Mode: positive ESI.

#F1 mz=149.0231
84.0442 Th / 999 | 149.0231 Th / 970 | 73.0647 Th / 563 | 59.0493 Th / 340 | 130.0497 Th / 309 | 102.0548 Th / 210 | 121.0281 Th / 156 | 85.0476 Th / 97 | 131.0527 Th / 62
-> Best ion formula, uncertain: C8H5O3+. Possibly formed in the source. Much of the strong signal is not assigned to this ion. Retention 80 s.

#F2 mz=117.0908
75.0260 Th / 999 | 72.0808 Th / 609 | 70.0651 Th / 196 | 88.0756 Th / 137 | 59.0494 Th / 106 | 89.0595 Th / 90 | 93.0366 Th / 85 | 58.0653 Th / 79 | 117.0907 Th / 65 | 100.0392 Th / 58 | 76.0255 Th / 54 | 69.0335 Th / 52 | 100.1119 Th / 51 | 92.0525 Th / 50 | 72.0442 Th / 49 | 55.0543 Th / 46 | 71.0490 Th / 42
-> Low-mass fragments fit 89.0595 C4H9O2+, 88.0756 C4H10NO+, 72.0808 C4H10N+, 70.0651 C4H8N+, 59.0494 C3H7O+, 58.0653 C3H8N+. Often a marker: 70.0651 (proline immonium); isomers are possible. Retention 88 s.

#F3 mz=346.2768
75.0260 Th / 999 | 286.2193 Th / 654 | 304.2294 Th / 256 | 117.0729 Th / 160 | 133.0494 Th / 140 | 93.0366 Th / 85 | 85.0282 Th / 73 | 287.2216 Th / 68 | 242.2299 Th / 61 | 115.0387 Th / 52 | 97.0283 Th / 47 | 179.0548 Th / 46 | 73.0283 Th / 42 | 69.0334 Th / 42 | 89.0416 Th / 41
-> Precursor loses C3H6 to 304.2294. Low-mass fragments fit 133.0494 C5H9O4+, 115.0387 C5H7O3+, 85.0282 C4H5O2+. Tentative formulas, best first: C19H40NO2S+ (score 0.14, explains 74%). Retention 88 s.

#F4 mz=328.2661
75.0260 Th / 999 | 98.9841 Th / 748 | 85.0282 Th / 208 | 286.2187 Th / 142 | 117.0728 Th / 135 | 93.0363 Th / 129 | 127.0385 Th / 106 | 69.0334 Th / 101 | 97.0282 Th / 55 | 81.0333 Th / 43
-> Precursor loses C3H6 to 286.2187. Low-mass fragments fit 127.0385 C6H7O3+, 97.0282 C5H5O2+, 85.0282 C4H5O2+, 69.0334 C4H5O+. Retention 88 s.

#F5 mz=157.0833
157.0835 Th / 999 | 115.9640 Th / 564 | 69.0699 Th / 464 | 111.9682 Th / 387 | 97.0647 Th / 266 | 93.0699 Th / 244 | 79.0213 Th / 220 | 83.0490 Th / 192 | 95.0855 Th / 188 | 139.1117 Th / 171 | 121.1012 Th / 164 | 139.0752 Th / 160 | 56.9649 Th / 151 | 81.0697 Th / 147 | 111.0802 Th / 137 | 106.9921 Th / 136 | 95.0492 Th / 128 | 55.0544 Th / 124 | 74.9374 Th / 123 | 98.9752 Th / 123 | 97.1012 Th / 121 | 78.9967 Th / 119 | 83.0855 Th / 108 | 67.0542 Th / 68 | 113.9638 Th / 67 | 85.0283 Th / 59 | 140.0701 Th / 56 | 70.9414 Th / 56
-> Best ion formula, uncertain: C6H14NaO3+. A better scan would help confirm this. Retention 91 s.

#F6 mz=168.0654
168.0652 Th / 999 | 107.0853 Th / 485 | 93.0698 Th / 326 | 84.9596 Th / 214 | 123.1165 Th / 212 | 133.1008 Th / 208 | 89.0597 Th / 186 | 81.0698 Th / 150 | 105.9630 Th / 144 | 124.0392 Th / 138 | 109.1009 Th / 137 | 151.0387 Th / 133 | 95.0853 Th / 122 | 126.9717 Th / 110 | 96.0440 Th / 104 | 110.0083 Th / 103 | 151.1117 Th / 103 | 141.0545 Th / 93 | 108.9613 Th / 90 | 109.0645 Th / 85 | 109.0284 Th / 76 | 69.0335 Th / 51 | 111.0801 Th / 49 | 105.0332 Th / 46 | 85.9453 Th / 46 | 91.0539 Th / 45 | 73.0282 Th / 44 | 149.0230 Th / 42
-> The ion is C8H10NO3+. Retention 91 s.

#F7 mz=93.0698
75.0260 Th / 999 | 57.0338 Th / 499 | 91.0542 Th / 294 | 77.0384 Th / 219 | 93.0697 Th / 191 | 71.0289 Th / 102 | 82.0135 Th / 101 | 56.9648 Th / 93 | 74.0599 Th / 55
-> The ion is C7H9+. Much of the strong signal is not assigned to this ion. Retention 100 s.

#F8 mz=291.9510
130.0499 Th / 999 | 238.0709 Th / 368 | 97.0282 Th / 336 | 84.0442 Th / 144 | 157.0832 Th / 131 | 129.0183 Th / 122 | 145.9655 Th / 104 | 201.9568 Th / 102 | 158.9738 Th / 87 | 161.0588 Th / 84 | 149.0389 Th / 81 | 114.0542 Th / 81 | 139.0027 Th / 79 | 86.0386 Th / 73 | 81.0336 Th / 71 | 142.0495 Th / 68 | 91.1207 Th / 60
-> Low-mass fragments fit 84.0442 C4H6NO+, 81.0336 C5H5O+. Retention 101 s.

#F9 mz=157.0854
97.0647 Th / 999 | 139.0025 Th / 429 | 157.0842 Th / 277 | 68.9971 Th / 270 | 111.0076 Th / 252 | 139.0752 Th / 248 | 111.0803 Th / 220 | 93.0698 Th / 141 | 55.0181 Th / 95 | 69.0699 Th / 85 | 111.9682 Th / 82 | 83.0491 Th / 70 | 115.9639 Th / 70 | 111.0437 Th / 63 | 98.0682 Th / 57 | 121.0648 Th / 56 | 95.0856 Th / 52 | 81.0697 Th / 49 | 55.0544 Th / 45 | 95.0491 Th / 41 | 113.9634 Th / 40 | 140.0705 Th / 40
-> C8H13O3+; most likely C8H12O3 as [M+H]+. No structure assigned. Retention 101 s.
Assigned peaks: 157.0842 C8H13O3+ (precursor); 139.0752 C8H11O2+ loss of H2O; 121.0648 C8H9O+ loss of 2 H2O; 111.0803 C7H11O+ loss of CH2O2; 111.0437 C6H7O2+ loss of C2H6O; 97.0647 C6H9O+ loss of C2H4O2; 95.0856 C7H11+ loss of CH2O3; 95.0491 C6H7O+ loss of C2H6O2; 93.0698 C7H9+ loss of CH2O2 + H2O; 83.0491 C5H7O+ loss of C3H6O2; 81.0697 C6H9+ loss of C2H4O3; 69.0699 C5H9+ loss of C3H4O3; 68.9971 C3HO2+ loss of C5H12O; 55.0544 C4H7+; 55.0181 C3H3O+

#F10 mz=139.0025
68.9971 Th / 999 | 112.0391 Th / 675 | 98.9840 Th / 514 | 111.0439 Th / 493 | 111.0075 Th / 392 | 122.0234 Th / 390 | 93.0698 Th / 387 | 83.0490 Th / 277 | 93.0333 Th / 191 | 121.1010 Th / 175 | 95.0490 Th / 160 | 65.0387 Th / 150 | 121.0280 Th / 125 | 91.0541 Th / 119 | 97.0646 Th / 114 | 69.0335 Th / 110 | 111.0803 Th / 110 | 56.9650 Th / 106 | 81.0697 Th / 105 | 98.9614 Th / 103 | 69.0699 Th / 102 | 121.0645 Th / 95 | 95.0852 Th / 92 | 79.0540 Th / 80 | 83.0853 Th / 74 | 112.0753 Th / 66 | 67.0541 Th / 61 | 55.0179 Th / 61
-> The ion is C6H3O4+. Much of the strong signal is not assigned to this ion. Retention 102 s.

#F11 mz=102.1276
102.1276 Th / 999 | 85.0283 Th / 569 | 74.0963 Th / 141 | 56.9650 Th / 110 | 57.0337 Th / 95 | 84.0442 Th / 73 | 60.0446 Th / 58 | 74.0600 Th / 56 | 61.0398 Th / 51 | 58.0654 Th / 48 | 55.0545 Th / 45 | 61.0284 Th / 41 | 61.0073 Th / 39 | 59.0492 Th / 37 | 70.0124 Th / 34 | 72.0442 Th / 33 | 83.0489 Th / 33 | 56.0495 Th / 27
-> Best ion formula, uncertain: C6H16N+. Retention 104 s.

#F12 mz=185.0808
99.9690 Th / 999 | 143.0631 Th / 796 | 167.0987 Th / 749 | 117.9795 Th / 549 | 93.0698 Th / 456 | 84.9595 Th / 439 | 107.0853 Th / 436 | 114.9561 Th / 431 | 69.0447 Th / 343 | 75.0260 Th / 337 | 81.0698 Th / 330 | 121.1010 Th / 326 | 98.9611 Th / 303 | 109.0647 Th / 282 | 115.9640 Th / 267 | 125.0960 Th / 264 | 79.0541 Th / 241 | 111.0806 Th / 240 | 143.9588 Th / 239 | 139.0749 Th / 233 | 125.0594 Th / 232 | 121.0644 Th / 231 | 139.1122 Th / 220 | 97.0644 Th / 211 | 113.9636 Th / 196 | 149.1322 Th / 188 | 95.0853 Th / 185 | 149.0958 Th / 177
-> The ion is C9H13O4+. This ion alone may not settle the call. Much of the strong signal is not assigned to this ion. Retention 106 s.

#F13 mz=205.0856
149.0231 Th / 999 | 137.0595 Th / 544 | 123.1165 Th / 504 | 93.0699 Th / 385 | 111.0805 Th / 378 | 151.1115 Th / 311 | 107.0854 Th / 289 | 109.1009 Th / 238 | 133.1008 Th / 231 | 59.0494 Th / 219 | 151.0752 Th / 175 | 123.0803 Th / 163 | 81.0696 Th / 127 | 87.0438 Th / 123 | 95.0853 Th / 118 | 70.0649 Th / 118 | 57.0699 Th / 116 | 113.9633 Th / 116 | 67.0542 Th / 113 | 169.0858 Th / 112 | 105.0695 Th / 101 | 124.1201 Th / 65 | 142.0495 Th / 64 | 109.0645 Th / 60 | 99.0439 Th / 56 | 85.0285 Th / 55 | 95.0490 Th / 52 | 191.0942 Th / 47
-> Precursor loses C4H8 to 149.0231. Low-mass fragments fit 133.1008 C10H13+, 123.0803 C8H11O+, 111.0805 C7H11O+, 109.0645 C7H9O+, 107.0854 C8H11+, 105.0695 C8H9+, 99.0439 C5H7O2+, 95.0853 C7H11+, 95.0490 C6H7O+, 93.0699 C7H9+, 87.0438 C4H7O2+, 85.0285 C4H5O2+, 81.0696 C6H9+, 70.0649 C4H8N+, 67.0542 C5H7+, 59.0494 C3H7O+, 57.0699 C4H9+. Retention 108 s.

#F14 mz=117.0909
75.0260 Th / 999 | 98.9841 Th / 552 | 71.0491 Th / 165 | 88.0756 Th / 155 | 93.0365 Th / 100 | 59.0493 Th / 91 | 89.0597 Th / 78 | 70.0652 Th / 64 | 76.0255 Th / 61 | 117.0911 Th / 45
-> Best ion formula, uncertain: C6H13O2+. A better scan would help confirm this. Much of the strong signal is not assigned to this ion. Retention 109 s.

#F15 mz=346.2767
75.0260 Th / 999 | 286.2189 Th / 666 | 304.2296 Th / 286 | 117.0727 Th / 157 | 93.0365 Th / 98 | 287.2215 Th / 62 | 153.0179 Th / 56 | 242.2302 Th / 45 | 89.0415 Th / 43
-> Precursor loses C3H6 to 304.2296. Tentative formulas, best first: C19H40NO2S+ (score 0.26, explains 74%). Retention 110 s.

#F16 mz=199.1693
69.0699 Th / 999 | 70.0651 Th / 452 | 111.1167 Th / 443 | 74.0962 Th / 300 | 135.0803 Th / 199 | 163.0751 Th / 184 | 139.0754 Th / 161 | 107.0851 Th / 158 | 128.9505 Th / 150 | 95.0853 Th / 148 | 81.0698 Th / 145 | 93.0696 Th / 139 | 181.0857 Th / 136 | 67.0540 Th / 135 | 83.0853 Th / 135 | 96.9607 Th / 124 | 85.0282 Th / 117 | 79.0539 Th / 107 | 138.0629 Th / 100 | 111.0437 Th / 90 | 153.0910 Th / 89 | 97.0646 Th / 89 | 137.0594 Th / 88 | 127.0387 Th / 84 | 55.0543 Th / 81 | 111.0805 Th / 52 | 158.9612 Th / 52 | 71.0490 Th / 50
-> Low-mass fragments fit 111.1167 C8H15+, 111.0805 C7H11O+, 97.0646 C6H9O+, 95.0853 C7H11+, 85.0282 C4H5O2+, 83.0853 C6H11+, 81.0698 C6H9+, 71.0490 C4H7O+, 69.0699 C5H9+, 67.0540 C5H7+, 55.0543 C4H7+. Retention 111 s.

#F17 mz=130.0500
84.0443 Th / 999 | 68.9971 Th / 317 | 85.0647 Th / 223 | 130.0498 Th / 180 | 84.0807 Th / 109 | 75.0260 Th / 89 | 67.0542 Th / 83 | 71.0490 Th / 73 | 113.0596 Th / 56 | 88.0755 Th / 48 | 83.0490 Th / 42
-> C5H8NO3+; most likely C5H7NO3 as [M+H]+. No structure assigned. Likely class: Carboxylic acids and derivatives. Retention 112 s.
Candidates, with the chance of each: Pyroglutamic acid, O=C1CCC(C(=O)O)N1 as [M+H]+ 0.28; glutamic acid, NC(CCC(=O)O)C(=O)O as [M+H-H2O]+ 0.14; 4-hydroxy-2,3-dihydro-1H-pyrrole-2-carboxylic acid, O=C(O)C1CC(O)=CN1 as [M+H]+ 0.07; 3,4-dihydro-2H-1,4-oxazine-3-carboxylic acid, O=C(O)C1COC=CN1 as [M+H]+ 0.05; none of these 0.46
Assigned peaks: 130.0498 C5H8NO3+ (precursor); 84.0443 C4H6NO+ loss of CH2O2; 71.0490 C4H7O+ loss of CHNO2; 68.9971 C3HO2+ loss of C2H7NO

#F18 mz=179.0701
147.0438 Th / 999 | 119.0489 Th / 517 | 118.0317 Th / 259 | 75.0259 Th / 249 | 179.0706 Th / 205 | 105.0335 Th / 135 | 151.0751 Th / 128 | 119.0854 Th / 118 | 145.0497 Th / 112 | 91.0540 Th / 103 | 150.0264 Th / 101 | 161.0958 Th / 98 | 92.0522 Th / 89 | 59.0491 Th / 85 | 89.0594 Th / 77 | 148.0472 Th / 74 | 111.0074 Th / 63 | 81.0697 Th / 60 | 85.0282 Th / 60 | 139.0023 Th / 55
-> C10H11O3+; most likely C10H10O3 as [M+H]+. No structure assigned. Retention 113 s.
Assigned peaks: 179.0706 C10H11O3+ (precursor); 151.0751 C9H11O2+ loss of CO; 147.0438 C9H7O2+ loss of CH4O; 119.0489 C8H7O+ loss of C2H4O2; 111.0074 C5H3O3+ loss of C5H8; 105.0335 C7H5O+ loss of C3H6O2; 91.0540 C7H7+ loss of C3H4O3; 85.0282 C4H5O2+ loss of C6H6O; 81.0697 C6H9+ loss of C4H2O3; 59.0491 C3H7O+

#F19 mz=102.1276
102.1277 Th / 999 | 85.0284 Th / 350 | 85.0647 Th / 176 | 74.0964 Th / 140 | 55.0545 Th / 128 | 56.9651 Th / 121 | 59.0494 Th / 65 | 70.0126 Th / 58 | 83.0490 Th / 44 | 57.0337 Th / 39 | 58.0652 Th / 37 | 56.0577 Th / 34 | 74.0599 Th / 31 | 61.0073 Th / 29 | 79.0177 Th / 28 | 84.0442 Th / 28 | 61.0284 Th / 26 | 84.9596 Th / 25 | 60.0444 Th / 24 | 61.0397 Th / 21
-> The ion is C6H16N+. A better scan would help confirm this. Retention 114 s.

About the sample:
The study covers: Bacteria, Fungi
MS platform: Q Exactive Plus
Sample: extract: 50% methanol soak; method: reverse phase LC-MS/MS, Q Exactive Plus; material: wood shavings extract
Dataset: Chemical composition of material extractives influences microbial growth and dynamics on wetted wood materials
